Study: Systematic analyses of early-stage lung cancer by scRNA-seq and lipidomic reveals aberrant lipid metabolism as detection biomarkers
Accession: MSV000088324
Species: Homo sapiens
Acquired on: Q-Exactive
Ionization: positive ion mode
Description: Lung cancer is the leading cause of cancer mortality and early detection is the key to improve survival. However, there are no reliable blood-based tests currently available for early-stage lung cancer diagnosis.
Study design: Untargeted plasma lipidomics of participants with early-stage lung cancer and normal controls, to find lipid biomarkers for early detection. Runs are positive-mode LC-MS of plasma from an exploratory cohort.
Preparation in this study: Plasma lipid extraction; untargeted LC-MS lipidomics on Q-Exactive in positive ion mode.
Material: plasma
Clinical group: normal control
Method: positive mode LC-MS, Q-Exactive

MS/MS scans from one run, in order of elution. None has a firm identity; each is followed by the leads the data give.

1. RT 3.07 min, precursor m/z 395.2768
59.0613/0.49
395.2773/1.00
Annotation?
Composition C21H40NaO5+; not identified further. Another ion of the same compound would help confirm this.

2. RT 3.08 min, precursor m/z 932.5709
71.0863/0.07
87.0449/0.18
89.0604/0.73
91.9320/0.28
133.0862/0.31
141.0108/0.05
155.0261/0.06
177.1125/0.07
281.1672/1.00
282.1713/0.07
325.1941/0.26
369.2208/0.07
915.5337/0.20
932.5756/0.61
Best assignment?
Fragments with one fitting formula: 89.0604 C4H9O2+, 87.0449 C4H7O2+, 71.0863 C5H11+. Formula: undetermined. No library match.

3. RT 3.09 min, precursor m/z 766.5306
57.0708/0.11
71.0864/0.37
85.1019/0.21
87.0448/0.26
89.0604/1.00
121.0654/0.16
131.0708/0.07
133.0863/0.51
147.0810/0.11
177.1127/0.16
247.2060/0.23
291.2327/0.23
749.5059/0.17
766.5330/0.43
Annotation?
Tentatively CCCCCCCCCc1ccc(OCCOCCOCCOCCOCCOCCOCCOCCOCCOCCOCCOCCO)cc1 or a related isomer (C39H72O13, [M+NH4]+).
Peak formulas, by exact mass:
57.0708: C4H9+
71.0864: C5H11+
85.1019: C6H13+
87.0448: C4H7O2+
89.0604: C4H9O2+
121.0654: C8H9O+
131.0708: C6H11O3+
133.0863: C6H13O3+
147.0810: C10H11O+
177.1127: C8H17O4+
247.2060: C17H27O+
291.2327: C19H31O2+
749.5059: C39H73O13+ loss of NH3
766.5330: C39H76NO13+ (precursor)
Ranked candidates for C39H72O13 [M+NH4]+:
CCCCCCCCCc1ccc(OCCOCCOCCOCCOCCOCCOCCOCCOCCOCCOCCOCCO)cc1, p=0.33
CCCCCCC(C)(C)c1ccc(OCCOCCOCCOCCOCCOCCOCCOCCOCCOCCOCCOCCO)cc1, p=0.04
not listed, p=0.63

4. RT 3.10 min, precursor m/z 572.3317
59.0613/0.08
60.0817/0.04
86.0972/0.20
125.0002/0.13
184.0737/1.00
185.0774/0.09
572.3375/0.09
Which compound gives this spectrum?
Tentative composition C29H51NO8P+. Another ion of the same compound would help confirm this.
Peak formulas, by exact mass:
60.0817: C3H10N+
86.0972: C5H12N+
125.0002: C2H6O4P+
184.0737: C5H15NO4P+
572.3375: C29H51NO8P+ (precursor)

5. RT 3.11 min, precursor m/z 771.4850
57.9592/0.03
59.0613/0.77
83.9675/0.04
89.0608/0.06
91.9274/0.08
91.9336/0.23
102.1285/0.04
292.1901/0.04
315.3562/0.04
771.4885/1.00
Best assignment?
Tentative composition C39H72NaO13+. Another ion of the same compound would help confirm this.

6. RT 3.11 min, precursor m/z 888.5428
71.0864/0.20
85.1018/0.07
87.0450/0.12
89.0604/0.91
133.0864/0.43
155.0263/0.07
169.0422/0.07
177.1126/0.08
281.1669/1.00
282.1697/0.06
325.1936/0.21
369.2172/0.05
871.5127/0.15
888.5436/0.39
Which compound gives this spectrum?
Fragments with one fitting formula: 89.0604 C4H9O2+, 87.0450 C4H7O2+, 85.1018 C6H13+, 71.0864 C5H11+. Formula: undetermined. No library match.

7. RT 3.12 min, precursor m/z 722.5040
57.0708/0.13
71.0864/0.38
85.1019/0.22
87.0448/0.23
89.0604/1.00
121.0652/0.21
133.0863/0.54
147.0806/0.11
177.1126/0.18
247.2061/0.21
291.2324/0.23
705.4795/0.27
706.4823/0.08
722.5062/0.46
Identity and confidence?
Tentatively CCCCCCCCCc1ccc(OCCOCCOCCOCCOCCOCCOCCOCCOCCOCCOCCO)cc1 or a related isomer (C37H68O12, [M+NH4]+). Likely class: Phenol ethers.
Peak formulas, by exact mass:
57.0708: C4H9+
71.0864: C5H11+
85.1019: C6H13+
87.0448: C4H7O2+
89.0604: C4H9O2+
121.0652: C8H9O+
133.0863: C6H13O3+
147.0806: C10H11O+
177.1126: C8H17O4+
247.2061: C17H27O+
291.2324: C19H31O2+
705.4795: C37H69O12+ loss of NH3
722.5062: C37H72NO12+ (precursor)
Ranked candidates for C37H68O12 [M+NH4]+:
CCCCCCCCCc1ccc(OCCOCCOCCOCCOCCOCCOCCOCCOCCOCCOCCO)cc1, p=0.37
CCCCCCC(C)(C)c1ccc(OCCOCCOCCOCCOCCOCCOCCOCCOCCOCCOCCO)cc1, p=0.11
CCC(C)CCC(CC)c1ccc(OCCOCCOCCOCCOCCOCCOCCOCCOCCOCCOCCO)cc1, p=0.06
not listed, p=0.46

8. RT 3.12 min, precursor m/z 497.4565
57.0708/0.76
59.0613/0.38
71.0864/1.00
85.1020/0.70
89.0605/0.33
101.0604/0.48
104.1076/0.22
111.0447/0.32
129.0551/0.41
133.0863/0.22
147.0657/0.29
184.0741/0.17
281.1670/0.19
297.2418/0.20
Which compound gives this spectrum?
Fragments with one fitting formula: 104.1076 C5H14NO+, 89.0605 C4H9O2+, 85.1020 C6H13+, 71.0864 C5H11+, 59.0613 C2H7N2+, 57.0708 C4H9+. Formula: undetermined. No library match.
